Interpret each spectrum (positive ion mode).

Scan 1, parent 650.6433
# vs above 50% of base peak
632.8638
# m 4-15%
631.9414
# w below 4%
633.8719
Best ion formula, uncertain: C42H84NO3+. Some main peaks are unassigned, so the spectrum may be mixed. tR 60.7 min.

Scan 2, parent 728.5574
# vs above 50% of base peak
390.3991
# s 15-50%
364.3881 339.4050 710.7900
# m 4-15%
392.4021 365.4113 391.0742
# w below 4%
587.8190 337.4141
Ion formula C41H79NO7P+; adduct and structure open. A better scan would help confirm this. Some main peaks are unassigned, so the spectrum may be mixed. tR 60.8 min.

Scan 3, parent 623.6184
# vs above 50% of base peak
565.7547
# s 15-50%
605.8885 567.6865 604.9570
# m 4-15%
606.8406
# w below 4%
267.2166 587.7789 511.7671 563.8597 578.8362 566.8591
Reads as inorganic or metal-containing ion. tR 61.0 min.

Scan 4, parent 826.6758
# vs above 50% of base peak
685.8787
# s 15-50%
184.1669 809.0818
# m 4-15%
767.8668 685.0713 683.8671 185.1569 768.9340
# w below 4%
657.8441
Best ion formula, uncertain: C48H92NO9+. Another ion of the same compound would help confirm this. Some main peaks are unassigned, so the spectrum may be mixed. tR 61.2 min.

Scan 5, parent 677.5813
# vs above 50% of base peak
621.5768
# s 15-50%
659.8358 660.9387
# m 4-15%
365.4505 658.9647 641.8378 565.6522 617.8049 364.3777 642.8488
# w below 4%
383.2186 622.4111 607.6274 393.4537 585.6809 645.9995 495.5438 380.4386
Reads as inorganic or metal-containing ion. tR 60.5 min.

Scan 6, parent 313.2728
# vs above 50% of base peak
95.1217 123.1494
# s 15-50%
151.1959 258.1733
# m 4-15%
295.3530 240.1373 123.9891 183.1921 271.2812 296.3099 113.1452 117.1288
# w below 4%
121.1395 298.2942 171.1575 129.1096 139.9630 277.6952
Ion formula C19H37O3+; adduct and structure open. A better scan would help confirm this. Some main peaks are unassigned, so the spectrum may be mixed. tR 61.6 min.

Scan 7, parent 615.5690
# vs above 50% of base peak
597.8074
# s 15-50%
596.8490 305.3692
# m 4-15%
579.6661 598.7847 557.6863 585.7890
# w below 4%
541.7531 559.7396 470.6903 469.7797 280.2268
Reads as inorganic or metal-containing ion. tR 61.6 min.

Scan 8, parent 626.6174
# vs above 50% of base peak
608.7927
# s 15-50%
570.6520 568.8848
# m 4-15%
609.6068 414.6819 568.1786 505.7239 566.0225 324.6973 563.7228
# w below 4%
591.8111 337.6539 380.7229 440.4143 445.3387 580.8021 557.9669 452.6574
Reads as inorganic or metal-containing ion. tR 60.5 min.

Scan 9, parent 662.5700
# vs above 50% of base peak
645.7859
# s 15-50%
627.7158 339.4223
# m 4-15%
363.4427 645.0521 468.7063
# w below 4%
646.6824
Ion formula C41H76NO5+; adduct and structure open. A better scan would help confirm this. Some main peaks are unassigned, so the spectrum may be mixed. tR 61.4 min.

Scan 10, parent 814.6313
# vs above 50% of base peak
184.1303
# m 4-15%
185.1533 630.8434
Best ion formula, uncertain: C46H89NO8P+. Some main peaks are unassigned, so the spectrum may be mixed. tR 61.1 min.

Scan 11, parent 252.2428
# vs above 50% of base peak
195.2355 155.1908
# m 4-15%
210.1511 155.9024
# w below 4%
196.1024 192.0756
Ion formula C15H30N3+; adduct and structure open. A better scan would help confirm this. Some main peaks are unassigned, so the spectrum may be mixed. tR 60.7 min.

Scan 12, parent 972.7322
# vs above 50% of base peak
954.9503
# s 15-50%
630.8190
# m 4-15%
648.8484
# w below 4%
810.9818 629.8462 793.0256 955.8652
Ion formula C54H102NO13+; adduct and structure open. A better scan would help confirm this. Some main peaks are unassigned, so the spectrum may be mixed. tR 60.7 min.

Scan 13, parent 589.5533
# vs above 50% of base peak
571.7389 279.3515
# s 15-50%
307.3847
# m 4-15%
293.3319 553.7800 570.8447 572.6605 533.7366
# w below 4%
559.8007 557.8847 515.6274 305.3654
Ion formula C39H73O3+; adduct and structure open. A better scan would help confirm this. Some main peaks are unassigned, so the spectrum may be mixed. tR 61.1 min.

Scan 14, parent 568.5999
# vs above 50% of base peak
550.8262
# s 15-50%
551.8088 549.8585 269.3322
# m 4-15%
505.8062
Reads as inorganic or metal-containing ion. tR 61.6 min.

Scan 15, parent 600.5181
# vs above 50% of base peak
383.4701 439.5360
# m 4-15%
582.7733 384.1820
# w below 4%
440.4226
Ion formula C35H70NO6+; adduct and structure open. A better scan would help confirm this. tR 60.5 min.

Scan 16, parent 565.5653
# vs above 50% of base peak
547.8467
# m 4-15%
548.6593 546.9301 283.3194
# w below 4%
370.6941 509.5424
Ion formula C36H73N2O2+; adduct and structure open. A better scan would help confirm this. Some main peaks are unassigned, so the spectrum may be mixed. tR 60.9 min.

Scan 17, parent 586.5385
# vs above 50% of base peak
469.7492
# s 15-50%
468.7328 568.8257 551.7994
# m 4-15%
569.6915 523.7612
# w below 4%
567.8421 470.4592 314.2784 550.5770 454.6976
Best ion formula, uncertain: C35H72NO5+. A better scan would help confirm this. Some main peaks are unassigned, so the spectrum may be mixed. tR 61.5 min.

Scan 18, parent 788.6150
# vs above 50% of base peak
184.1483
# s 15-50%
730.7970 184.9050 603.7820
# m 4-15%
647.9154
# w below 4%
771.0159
Best ion formula, uncertain: C44H87NO8P+. Some main peaks are unassigned, so the spectrum may be mixed. tR 61.2 min.

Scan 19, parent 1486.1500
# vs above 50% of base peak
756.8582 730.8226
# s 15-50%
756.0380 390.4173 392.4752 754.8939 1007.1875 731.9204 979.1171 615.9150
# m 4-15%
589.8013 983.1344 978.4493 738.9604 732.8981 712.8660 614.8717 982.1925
Best ion formula, uncertain: C82H164N2NaO14P2+. Another ion of the same compound would help confirm this. Some main peaks are unassigned, so the spectrum may be mixed. tR 61.2 min.

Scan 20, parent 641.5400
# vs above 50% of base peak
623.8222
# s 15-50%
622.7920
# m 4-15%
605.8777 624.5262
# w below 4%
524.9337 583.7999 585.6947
Reads as inorganic or metal-containing ion. tR 60.6 min.

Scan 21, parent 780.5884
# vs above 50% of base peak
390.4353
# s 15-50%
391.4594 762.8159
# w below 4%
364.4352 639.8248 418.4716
Best ion formula, uncertain: C45H83NO7P+. A better scan would help confirm this. Some main peaks are unassigned, so the spectrum may be mixed. tR 60.6 min.

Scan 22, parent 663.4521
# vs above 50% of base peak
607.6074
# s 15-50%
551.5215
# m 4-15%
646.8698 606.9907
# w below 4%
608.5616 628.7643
Ion formula C42H64O4P+; adduct and structure open. A better scan would help confirm this. Some main peaks are unassigned, so the spectrum may be mixed. tR 61.3 min.

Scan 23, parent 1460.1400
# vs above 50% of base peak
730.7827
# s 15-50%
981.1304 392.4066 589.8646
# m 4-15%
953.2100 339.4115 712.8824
Best ion formula, uncertain: C82H161N2O14P2+. Another ion of the same compound would help confirm this. Some main peaks are unassigned, so the spectrum may be mixed. tR 61.1 min.

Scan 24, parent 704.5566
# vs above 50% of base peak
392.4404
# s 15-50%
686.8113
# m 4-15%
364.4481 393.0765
Ion formula C39H79NO7P+; adduct and structure open. A better scan would help confirm this. tR 60.9 min.

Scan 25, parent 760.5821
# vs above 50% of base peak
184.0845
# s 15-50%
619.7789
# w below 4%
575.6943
Best ion formula, uncertain: C42H83NO8P+. A better scan would help confirm this. tR 60.6 min.

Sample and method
Organism or sample type: Homo sapiens
Instrument: LTQ Orbitrap Velos
Preparation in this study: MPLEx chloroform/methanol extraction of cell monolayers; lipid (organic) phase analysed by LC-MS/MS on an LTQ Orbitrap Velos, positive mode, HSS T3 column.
Run details: treatment: icMERS-CoV infection; time: 12 h; method: lipidomics LC-MS/MS positive mode, HSS T3 column, LTQ Orbitrap Velos; material: primary human airway epithelial cells
Data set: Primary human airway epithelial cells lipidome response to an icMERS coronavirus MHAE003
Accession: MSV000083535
